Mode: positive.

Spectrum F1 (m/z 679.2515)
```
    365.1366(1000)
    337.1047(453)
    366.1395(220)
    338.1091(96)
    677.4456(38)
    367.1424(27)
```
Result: Ranked ion formulas (unconfirmed): C40H39O10+, score 0.11. RT 9.2 min.

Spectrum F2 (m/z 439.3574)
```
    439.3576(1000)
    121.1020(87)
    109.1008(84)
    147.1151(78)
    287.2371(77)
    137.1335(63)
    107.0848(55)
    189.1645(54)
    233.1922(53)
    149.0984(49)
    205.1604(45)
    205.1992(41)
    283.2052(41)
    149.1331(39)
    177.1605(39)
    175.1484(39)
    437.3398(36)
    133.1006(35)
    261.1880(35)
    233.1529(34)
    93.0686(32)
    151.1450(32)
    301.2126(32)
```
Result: Ion C30H47O2+, likely [M+H]+ of C30H46O2; structure open. Class: Prenol lipids. (p = 0.79). RT 9.2 min.
Chance of each structure for C30H46O2 [M+H]+: 0.13 Olean-12-ene-3,11-dione, CC1(C)CCC2(C)CCC3(C)C(=CC(=O)C4C5(C)CCC(=O)C(C)(C)C5CCC43C)C2C1; 0.10 CC1(CO)CCC2(C)CCC3(C)C(=CC(=O)C4C5(C)CC=CC(C)(C)C5CCC43C)C2C1; 0.09 CC1CCC2(C)CCC3(C)C(=CC(=O)C4C5(C)CCC(=O)C(C)(C)C5CCC43C)C2C1C; 0.05 CC1CCC2(C)CCC3(C)C(=CCC4C5(C)C=C(O)C(=O)C(C)(C)C5CCC43C)C2C1C; 0.63 not listed
Fragment ions: 439.3576 C30H47O2+ (precursor); 287.2371 C20H31O+; 283.2052 C20H27O+; 261.1880 C17H25O2+; 233.1922 C16H25O+; 233.1529 C15H21O2+; 205.1604 C14H21O+; 189.1645 C14H21+; 175.1484 C13H19+; 149.1331 C11H17+; 149.0984 C10H13O+; 137.1335 C10H17+; 133.1006 C10H13+; 121.1020 C9H13+; 109.1008 C8H13+; 107.0848 C8H11+; 93.0686 C7H9+

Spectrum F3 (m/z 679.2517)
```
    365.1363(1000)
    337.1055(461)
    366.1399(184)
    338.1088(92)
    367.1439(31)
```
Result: Ranked ion formulas (unconfirmed): C40H39O10+, score 0.13. RT 9.2 min.

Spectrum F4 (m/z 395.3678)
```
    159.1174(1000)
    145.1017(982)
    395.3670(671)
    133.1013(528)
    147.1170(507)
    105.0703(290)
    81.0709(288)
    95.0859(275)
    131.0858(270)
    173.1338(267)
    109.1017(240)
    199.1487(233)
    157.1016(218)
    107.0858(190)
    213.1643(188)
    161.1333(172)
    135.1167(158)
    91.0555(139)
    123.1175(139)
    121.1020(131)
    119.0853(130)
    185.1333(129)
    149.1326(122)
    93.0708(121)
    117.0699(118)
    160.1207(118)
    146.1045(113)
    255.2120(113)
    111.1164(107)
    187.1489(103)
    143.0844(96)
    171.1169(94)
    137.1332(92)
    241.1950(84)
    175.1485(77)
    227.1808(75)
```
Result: Tentative composition C29H47+. Class: Steroids and steroid derivatives. (p = 0.88). RT 9.3 min.
Chance of each structure: 0.19 Ikshusterol, CCC(CCC(C)C1CCC2C3C(O)C=C4CC(O)CCC4(C)C3CCC12C)C(C)C as [M+H-2H2O]+; 0.04 Stigmast-4-ene-3,6-diol, CCC(CCC(C)C1CCC2C3CC(O)C4=CC(O)CCC4(C)C3CCC12C)C(C)C as [M+H-2H2O]+; 0.04 CCC(CCC(C)C1CCC2C3C=CC4=CC=CCC4(C)C3CCC12C)C(C)C as [M+H]+; 0.73 not listed
Fragment ions: 395.3670 C29H47+ (precursor); 255.2120 C19H27+; 241.1950 C18H25+; 227.1808 C17H23+; 213.1643 C16H21+; 199.1487 C15H19+; 187.1489 C14H19+; 185.1333 C14H17+; 175.1485 C13H19+; 173.1338 C13H17+; 171.1169 C13H15+; 161.1333 C12H17+; 159.1174 C12H15+; 157.1016 C12H13+; 149.1326 C11H17+; 147.1170 C11H15+; 145.1017 C11H13+; 143.0844 C11H11+; 137.1332 C10H17+; 135.1167 C10H15+; 133.1013 C10H13+; 131.0858 C10H11+; 123.1175 C9H15+; 121.1020 C9H13+; 119.0853 C9H11+; 117.0699 C9H9+; 111.1164 C8H15+; 109.1017 C8H13+; 107.0858 C8H11+; 105.0703 C8H9+; 95.0859 C7H11+; 93.0708 C7H9+; 91.0555 C7H7+; 81.0709 C6H9+

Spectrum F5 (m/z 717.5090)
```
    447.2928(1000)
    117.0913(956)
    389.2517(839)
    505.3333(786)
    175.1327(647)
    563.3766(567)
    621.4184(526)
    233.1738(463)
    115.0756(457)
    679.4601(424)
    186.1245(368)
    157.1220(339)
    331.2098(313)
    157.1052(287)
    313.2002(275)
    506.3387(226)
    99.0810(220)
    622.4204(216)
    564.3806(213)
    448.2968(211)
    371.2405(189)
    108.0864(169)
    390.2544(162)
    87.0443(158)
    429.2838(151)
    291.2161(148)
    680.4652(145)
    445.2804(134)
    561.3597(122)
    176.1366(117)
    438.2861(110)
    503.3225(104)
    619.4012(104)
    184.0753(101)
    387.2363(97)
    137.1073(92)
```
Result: Ranked ion formulas (unconfirmed): C39H74O9P+, score 0.33; C46H69O6+, score 0.16. Fragments with one fitting formula: 87.0443 C4H7O2+. RT 9.3 min.

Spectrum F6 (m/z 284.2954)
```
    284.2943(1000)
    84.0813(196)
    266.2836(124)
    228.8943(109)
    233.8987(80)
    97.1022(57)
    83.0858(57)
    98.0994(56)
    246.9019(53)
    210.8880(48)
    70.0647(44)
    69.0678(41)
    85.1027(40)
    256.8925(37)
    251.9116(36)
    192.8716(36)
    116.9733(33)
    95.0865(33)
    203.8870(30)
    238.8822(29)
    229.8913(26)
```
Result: Ion C18H38NO+, likely [M+H]+ of C18H37NO; structure open. RT 9.4 min.

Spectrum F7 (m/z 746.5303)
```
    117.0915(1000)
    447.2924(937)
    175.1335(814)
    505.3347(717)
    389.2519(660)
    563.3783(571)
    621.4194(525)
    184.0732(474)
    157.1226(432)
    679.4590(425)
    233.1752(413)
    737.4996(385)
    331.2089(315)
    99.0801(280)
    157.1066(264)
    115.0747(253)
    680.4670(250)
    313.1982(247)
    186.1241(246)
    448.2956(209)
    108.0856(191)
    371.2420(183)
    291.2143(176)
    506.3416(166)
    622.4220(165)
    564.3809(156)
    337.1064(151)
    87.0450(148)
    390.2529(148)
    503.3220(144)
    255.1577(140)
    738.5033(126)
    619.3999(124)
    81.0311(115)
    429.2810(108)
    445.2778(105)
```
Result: Ranked ion formulas (unconfirmed): C40H77NO9P+, score 0.27. Fragments with one fitting formula: 87.0450 C4H7O2+. RT 9.4 min.

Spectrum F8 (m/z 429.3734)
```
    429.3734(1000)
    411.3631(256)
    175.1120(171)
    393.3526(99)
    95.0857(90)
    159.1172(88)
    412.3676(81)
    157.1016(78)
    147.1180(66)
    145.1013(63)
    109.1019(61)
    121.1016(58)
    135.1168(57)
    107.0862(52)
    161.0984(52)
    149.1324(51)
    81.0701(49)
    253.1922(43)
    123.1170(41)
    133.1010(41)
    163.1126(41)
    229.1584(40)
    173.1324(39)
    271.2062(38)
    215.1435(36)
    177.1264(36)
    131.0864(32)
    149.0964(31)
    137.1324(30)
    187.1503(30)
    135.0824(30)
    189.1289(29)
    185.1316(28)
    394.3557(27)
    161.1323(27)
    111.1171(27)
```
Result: Tentatively CCC(CCC(C)C1CCC2C3C(=O)C=C4CC(O)CCC4(C)C3CCC12C)C(C)C or a related isomer (C29H48O2, [M+H]+). Class: Steroids and steroid derivatives. (p = 0.51). RT 9.4 min.
Chance of each structure for C29H48O2 [M+H]+: 0.24 CCC(CCC(C)C1CCC2C3C(=O)C=C4CC(O)CCC4(C)C3CCC12C)C(C)C; 0.10 6alpha-hydroxystigmast-4-en-3-one, CCC(CCC(C)C1CCC2C3CC(O)C4=CC(=O)CCC4(C)C3CCC12C)C(C)C; 0.05 CCC(CCC(C)C1CCC2C3C(C=O)=C4CC(O)CCC4(C)C3CCC12C)C(C)C; 0.61 not listed
Fragment ions: 429.3734 C29H49O2+ (precursor); 411.3631 C29H47O+ (loss of H2O); 393.3526 C29H45+ (loss of 2 H2O); 271.2062 C19H27O+; 229.1584 C16H21O+; 215.1435 C15H19O+; 189.1289 C13H17O+; 187.1503 C14H19+; 185.1316 C14H17+; 177.1264 C12H17O+; 175.1120 C12H15O+; 173.1324 C13H17+; 163.1126 C11H15O+; 161.1323 C12H17+; 161.0984 C11H13O+; 159.1172 C12H15+; 157.1016 C12H13+; 149.1324 C11H17+; 149.0964 C10H13O+; 147.1180 C11H15+; 145.1013 C11H13+; 137.1324 C10H17+; 135.1168 C10H15+; 135.0824 C9H11O+; 133.1010 C10H13+; 131.0864 C10H11+; 123.1170 C9H15+; 121.1016 C9H13+; 111.1171 C8H15+; 109.1019 C8H13+; 107.0862 C8H11+; 95.0857 C7H11+; 81.0701 C6H9+

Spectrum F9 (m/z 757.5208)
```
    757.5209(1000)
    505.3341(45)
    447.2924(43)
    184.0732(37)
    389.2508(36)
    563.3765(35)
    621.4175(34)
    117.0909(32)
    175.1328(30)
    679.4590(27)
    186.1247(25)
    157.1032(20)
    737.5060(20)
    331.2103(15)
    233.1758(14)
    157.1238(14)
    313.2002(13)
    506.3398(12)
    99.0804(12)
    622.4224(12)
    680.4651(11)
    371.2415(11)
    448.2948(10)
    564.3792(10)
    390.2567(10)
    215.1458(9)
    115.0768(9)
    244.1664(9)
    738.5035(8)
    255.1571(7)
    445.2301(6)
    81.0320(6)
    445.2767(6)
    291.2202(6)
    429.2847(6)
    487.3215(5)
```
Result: Tentative composition C42H75N2NaO6P+. This ion alone may not settle the call. (p = 0.83). RT 9.4 min.
Fragment ions: 757.5209 C42H75N2NaO6P+ (precursor); 244.1664 C14H23NNaO+; 215.1458 C15H19O+; 186.1247 C11H17NNa+; 175.1328 C9H19O3+; 157.1238 C9H17O2+; 157.1032 C12H13+; 117.0909 C6H13O2+; 115.0768 C6H11O2+; 99.0804 C6H11O+

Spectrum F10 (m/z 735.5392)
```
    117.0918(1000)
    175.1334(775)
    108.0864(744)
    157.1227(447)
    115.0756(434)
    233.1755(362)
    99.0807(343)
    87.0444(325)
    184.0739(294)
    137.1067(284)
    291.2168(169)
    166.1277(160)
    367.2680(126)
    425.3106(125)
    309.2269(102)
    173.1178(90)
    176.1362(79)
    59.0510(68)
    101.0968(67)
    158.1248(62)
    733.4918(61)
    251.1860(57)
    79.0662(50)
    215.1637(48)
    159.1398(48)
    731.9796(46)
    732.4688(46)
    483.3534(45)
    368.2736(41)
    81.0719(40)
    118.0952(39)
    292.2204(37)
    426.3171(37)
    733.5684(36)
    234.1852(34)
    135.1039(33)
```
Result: Tentative composition C42H76N2O6P+. This scan alone may not settle the call. (p = 0.78). RT 9.5 min.
Fragment ions: 367.2680 C25H35O2+; 215.1637 C12H23O3+; 184.0739 C5H15NO4P+; 175.1334 C9H19O3+; 173.1178 C9H17O3+; 159.1398 C9H19O2+; 157.1227 C9H17O2+; 137.1067 C8H13N2+; 117.0918 C6H13O2+; 115.0756 C6H11O2+; 101.0968 C6H13O+; 99.0807 C6H11O+; 87.0444 C4H7O2+; 81.0719 C6H9+; 59.0510 C3H7O+

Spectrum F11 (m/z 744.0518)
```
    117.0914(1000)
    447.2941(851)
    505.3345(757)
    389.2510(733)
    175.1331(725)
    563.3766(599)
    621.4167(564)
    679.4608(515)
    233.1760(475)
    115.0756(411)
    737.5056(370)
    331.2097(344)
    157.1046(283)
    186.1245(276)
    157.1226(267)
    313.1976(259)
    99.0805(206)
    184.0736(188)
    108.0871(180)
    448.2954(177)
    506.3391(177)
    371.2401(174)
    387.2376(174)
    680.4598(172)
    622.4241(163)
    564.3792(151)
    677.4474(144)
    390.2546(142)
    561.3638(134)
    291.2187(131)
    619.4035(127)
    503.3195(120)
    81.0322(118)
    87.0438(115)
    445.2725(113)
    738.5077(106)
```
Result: Fragments with one fitting formula: 87.0438 C4H7O2+. RT 9.5 min.

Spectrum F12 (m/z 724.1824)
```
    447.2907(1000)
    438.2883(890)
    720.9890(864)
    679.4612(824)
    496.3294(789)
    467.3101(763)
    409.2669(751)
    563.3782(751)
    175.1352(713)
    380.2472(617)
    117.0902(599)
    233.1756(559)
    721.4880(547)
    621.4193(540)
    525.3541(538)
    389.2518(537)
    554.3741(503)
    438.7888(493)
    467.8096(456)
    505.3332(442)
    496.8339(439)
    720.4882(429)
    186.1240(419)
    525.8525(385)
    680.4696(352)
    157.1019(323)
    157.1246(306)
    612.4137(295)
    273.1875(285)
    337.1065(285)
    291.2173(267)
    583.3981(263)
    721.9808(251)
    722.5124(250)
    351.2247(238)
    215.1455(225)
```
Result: Fragments with one fitting formula: 157.1246 C9H17O2+. RT 9.5 min.

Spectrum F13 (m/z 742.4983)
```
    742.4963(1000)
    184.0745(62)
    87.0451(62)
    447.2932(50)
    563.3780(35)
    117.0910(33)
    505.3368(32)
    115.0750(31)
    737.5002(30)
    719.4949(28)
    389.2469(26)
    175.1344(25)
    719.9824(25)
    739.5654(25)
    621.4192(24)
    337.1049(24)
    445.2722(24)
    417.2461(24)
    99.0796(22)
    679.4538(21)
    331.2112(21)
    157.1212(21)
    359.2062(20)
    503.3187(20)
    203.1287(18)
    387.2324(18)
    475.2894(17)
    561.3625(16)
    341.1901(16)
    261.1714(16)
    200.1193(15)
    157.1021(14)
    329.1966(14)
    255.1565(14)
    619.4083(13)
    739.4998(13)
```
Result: Ranked ion formulas (unconfirmed): C40H73NO9P+, score 0.11. Fragments with one fitting formula: 87.0451 C4H7O2+. RT 9.6 min.

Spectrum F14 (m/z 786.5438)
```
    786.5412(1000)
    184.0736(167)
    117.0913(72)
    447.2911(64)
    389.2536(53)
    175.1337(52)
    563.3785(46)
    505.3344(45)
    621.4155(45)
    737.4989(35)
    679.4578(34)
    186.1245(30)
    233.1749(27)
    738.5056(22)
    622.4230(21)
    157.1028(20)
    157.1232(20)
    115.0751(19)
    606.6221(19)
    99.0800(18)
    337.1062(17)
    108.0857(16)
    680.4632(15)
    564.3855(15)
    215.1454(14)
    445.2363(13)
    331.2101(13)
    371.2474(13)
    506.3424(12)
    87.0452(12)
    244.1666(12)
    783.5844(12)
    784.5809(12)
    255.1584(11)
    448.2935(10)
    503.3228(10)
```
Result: Tentative composition C44H78NNaO7P+. This ion alone may not settle the call. (p = 0.75). RT 9.6 min.
Fragment ions: 786.5412 C44H78NNaO7P+ (precursor); 244.1666 C14H23NNaO+; 233.1749 C12H25O4+; 215.1454 C15H19O+; 186.1245 C11H17NNa+; 175.1337 C9H19O3+; 157.1232 C9H17O2+; 157.1028 C12H13+; 117.0913 C6H13O2+; 115.0751 C6H11O2+; 99.0800 C6H11O+; 87.0452 C4H7O2+

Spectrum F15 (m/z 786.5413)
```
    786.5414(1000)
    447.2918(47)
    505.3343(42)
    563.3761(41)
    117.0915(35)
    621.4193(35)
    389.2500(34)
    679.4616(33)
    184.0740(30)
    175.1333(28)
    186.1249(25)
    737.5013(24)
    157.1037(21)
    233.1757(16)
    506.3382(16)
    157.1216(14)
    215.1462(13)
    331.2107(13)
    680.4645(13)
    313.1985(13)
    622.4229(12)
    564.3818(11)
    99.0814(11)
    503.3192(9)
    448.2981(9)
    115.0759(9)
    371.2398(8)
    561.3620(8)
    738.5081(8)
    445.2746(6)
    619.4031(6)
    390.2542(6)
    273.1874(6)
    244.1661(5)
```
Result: Probably PC O-36:6, C44H78NO7P, as [M+Na]+. This ion alone may not settle the call. (p = 0.73). RT 9.7 min.
Fragment ions: 786.5414 C44H78NNaO7P+ (precursor); 503.3192 C26H48O7P+; 273.1874 C18H25O2+; 244.1661 C14H23NNaO+; 233.1757 C12H25O4+; 215.1462 C15H19O+; 186.1249 C11H17NNa+; 175.1333 C9H19O3+; 157.1216 C9H17O2+; 157.1037 C12H13+; 117.0915 C6H13O2+; 115.0759 C6H11O2+; 99.0814 C6H11O+

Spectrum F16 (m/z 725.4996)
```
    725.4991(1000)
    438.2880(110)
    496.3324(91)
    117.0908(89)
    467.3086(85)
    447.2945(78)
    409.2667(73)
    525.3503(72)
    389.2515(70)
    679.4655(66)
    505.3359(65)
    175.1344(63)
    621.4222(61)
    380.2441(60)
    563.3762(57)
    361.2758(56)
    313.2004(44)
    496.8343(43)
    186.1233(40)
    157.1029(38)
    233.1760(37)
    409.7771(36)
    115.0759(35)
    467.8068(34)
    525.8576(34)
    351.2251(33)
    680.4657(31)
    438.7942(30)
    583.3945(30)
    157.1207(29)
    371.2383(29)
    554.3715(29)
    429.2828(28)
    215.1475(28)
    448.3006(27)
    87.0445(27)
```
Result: Mass differences fit C2H6O to 679.4655. Fragments with one fitting formula: 87.0445 C4H7O2+. RT 9.7 min.

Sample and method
Organism or sample type: Homo sapiens
Acquired on: maXis
Preparation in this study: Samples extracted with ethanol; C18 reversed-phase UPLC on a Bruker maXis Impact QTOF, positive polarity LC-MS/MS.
Clinical group: healthy late preterm infant
Method: C18 RP-UPLC maXis Impact positive mode
Material: oral cavity swab
